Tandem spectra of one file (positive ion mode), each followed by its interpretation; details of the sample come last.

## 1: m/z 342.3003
132.1012 [999] (C6H14NO2+)
86.0955 [443] (C5H12N+)
116.0870 [197]
187.9537 [139]
228.0356 [123]
316.8061 [94]
105.0354 [91]
274.1059 [91]
253.0265 [87]
212.2272 [74]
138.0665 [65]
286.8821 [65]
196.0143 [61]
198.0989 [61]
220.9749 [61]
95.0864 [58] (C7H11+)
193.1881 [58]
322.0503 [58]
131.9186 [55]
302.8646 [55]
319.0245 [55]
254.1186 [52]
Annotation: Tentatively Leu-C14:0, CCCCCCCCCCCCCC(=O)NC(CC(C)C)C(=O)O or a related isomer (C20H39NO3, [M+H]+). Class: Carboxylic acids and derivatives. Confidence 0.60. Retention 5.9 min.

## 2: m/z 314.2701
86.0973 [999] (C5H12N+)
132.1007 [901] (C6H14NO2+)
183.1721 [280]
271.0941 [167]
314.2675 [145] (C18H36NO3+ precursor)
109.1036 [134]
156.0018 [127]
194.0642 [127]
193.1971 [124]
150.0516 [120]
310.0717 [120]
297.1906 [116]
231.0191 [98]
252.9615 [94]
234.0769 [87]
134.1251 [84]
127.0054 [80]
253.2200 [80]
184.1755 [76]
229.1211 [76]
178.8868 [73]
133.1061 [69]
Annotation: Tentatively 2-(dodecanoylamino)-4-methylpentanoic acid, CCCCCCCCCCCC(=O)NC(CC(C)C)C(=O)O or a related isomer (C18H35NO3, [M+H]+). Class: Carboxylic acids and derivatives. Confidence 0.58. Retention 5.2 min.
Possible structures for C18H35NO3 [M+H]+ (probability): 2-(dodecanoylamino)-4-methylpentanoic acid, CCCCCCCCCCCC(=O)NC(CC(C)C)C(=O)O: 32% | 2-(dodecanoylamino)hexanoic acid, CCCCCCCCCCCC(=O)NC(CCCC)C(=O)O: 6% | 2-(dodecanoylamino)-3-methylpentanoic acid, CCCCCCCCCCCC(=O)NC(C(=O)O)C(C)CC: 5% | none of these: 57%

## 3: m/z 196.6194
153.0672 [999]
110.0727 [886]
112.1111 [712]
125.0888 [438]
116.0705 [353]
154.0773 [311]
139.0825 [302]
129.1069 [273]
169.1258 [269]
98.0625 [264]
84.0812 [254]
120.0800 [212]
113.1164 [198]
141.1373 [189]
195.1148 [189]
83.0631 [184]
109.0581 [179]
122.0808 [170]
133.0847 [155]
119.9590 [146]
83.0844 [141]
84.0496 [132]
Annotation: Unassigned. Retention 1.2 min.

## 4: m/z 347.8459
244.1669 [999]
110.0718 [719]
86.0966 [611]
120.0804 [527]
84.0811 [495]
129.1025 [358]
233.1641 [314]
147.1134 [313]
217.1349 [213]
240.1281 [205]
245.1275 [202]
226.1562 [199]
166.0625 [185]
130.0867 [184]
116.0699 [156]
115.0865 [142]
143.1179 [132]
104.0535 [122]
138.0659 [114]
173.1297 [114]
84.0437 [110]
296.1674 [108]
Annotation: Low-mass fragments fit 130.0867 C6H12NO2+, 129.1025 C6H13N2O+, 120.0804 C8H10N+, 116.0699 C5H10NO2+, 115.0865 C5H11N2O+, 86.0966 C5H12N+, 84.0811 C5H10N+, 84.0437 C4H6NO+. Often a marker: 120.0804 (phenylalanine immonium), 86.0966 (leucine or isoleucine immonium), 84.0811 (lysine or pipecolate immonium); isomers are possible. Retention 2.3 min.

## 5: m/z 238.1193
195.1133 [999] (C10H15N2O2+)
238.1195 [253] (C11H16N3O3+ precursor)
167.1178 [243] (C9H15N2O+)
125.0716 [178] (C6H9N2O+)
196.1145 [107]
130.0686 [55]
84.0791 [47]
Annotation: Best ion formula, uncertain: C11H16N3O3+. Confidence 0.50. Retention 0.6 min.
Possible structures for C11H15N3O3 [M+H]+ (probability): O=C=NCCCCN1C(=O)C2CCCN2C1=O (in silico): 10% | none of these: 90%

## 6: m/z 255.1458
238.1185 [999] (C11H16N3O3+)
195.1133 [742] (C10H15N2O2+)
167.1180 [132] (C9H15N2O+)
125.0713 [126] (C6H9N2O+)
239.1205 [125]
196.1173 [62]
98.0597 [53] (C5H8NO+)
Annotation: Ion C11H19N4O3+, likely [M+H]+ of C11H18N4O3; structure open. Confidence 0.78. Retention 0.6 min.
Possible structures for C11H18N4O3 [M+H]+ (probability): NC(=O)NCCCC1NC(=O)C2CCCN2C1=O (in silico): 22% | none of these: 78%

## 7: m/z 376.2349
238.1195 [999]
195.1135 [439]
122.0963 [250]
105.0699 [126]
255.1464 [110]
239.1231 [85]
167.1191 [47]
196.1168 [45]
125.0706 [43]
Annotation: Low-mass fragments fit 122.0963 C8H12N+, 105.0699 C8H9+. Retention 0.6 min.

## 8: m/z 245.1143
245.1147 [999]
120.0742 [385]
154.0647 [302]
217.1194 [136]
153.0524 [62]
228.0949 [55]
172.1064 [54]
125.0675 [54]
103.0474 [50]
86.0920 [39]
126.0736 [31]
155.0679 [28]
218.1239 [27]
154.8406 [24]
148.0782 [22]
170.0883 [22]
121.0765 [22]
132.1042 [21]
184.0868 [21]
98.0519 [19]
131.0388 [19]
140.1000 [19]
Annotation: Neutral losses: CO to 217.1194. Retention 2.5 min.

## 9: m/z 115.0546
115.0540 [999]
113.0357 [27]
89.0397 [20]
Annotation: Best ion formula, uncertain: C9H7+. Possibly formed in the source. Retention 1.0 min.

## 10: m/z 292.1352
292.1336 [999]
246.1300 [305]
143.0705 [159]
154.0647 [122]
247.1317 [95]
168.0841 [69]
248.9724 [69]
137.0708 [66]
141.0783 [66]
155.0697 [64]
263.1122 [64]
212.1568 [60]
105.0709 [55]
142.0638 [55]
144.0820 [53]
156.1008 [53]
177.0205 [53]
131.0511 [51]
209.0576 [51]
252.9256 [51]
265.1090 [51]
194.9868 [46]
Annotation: Neutral losses: CH2O2 to 246.1300. Retention 4.1 min.

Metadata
Organism listed for the study: Homo sapiens
Instrument: maXis
Method: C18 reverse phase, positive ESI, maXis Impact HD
Medium: tryptic soy broth
Extract: SPE, 100% methanol elution
Material: culture supernatant
Strain: Klebsiella sp. 4 1 44FAA
Setting: aerobic
Project: HMP cultures full set
Keywords: bacteria, cultures, gut
Repository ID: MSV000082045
